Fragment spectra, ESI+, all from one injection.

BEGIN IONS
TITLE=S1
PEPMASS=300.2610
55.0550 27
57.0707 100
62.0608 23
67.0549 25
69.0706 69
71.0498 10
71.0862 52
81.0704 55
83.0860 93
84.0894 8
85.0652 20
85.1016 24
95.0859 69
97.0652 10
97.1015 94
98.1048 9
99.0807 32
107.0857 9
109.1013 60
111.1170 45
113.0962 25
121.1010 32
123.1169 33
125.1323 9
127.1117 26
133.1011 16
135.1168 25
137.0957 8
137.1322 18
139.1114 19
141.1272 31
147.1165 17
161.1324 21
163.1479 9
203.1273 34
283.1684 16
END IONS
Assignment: Ion C18H35O3+, likely [M+H]+ of C18H34O3; structure open. What was isolated is the M+1 isotope of that ion. Estimated probability 0.89. Elutes at 9.3 min. CE 30.

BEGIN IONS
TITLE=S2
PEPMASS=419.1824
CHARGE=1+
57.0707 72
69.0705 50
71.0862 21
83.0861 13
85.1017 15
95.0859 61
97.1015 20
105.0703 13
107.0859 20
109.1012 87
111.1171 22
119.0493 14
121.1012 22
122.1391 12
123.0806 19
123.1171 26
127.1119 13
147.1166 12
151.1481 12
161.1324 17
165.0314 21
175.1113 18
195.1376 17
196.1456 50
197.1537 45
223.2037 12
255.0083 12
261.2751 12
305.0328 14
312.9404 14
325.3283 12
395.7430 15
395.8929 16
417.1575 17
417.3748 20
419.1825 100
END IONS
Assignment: Fragments with one fitting formula: 161.1324 C12H17+, 151.1481 C11H19+, 147.1166 C11H15+, 127.1119 C8H15O+, 123.0806 C8H11O+, 121.1012 C9H13+, 111.1171 C8H15+, 109.1012 C8H13+, 107.0859 C8H11+, 105.0703 C8H9+, 97.1015 C7H13+, 95.0859 C7H11+, 85.1017 C6H13+, 83.0861 C6H11+, 71.0862 C5H11+, 69.0705 C5H9+. Elutes at 9.3 min. CE 30.

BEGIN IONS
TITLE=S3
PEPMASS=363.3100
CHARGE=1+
57.0707 38 C4H9+
69.0705 8 C5H9+
71.0862 30 C5H11+
73.0655 8 C4H9O+
81.0704 5 C6H9+
83.0859 7 C6H11+
85.1017 24 C6H13+
89.0601 100
90.0634 4
95.0859 6 C7H11+
97.1015 5 C7H13+
99.1172 4 C7H15+
102.0918 2
107.0704 8 C4H11O3+
107.0857 4
109.1013 11 C8H13+
111.1170 8 C8H15+
119.0492 5
119.0856 4
120.0576 6
121.1012 4
123.0803 4 C8H11O+
123.1169 11
129.0181 2
133.0858 25
134.1251 8
149.1322 3
151.0964 3
185.0417 10
195.1230 4
203.0523 20
295.1452 3
309.1477 4
END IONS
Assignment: Tentatively 3,6,9,12-Tetraoxatetracosan-1-ol, CCCCCCCCCCCCOCCOCCOCCOCCO or a related isomer (C20H42O5, [M+H]+). Estimated probability 0.62. Elutes at 9.3 min. CE 30.
Structure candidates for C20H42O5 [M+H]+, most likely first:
- 3,6,9,12-Tetraoxatetracosan-1-ol, CCCCCCCCCCCCOCCOCCOCCOCCO: 0.62
- 2-[2-[2-[2-(3-methylundecoxy)ethoxy]ethoxy]ethoxy]ethanol, CCCCCCCCC(C)CCOCCOCCOCCOCCO: 0.04
- 2-[2-[2-[2-(5-methylundecoxy)ethoxy]ethoxy]ethoxy]ethanol, CCCCCCC(C)CCCCOCCOCCOCCOCCO: 0.03
- other: 0.31

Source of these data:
Sample origin: Cricetulus griseus
Instrument: Thermo Q Exactive Orbitrap
Run details: extract: acidified chloroform/methanol (1:2); material: Golgi membrane from CHO cells; chromatography: Reversed phase; ACQUITY BEH C8 column (2.1 × 100 mm, 1.7 µm); Golgi membrane sample
Project: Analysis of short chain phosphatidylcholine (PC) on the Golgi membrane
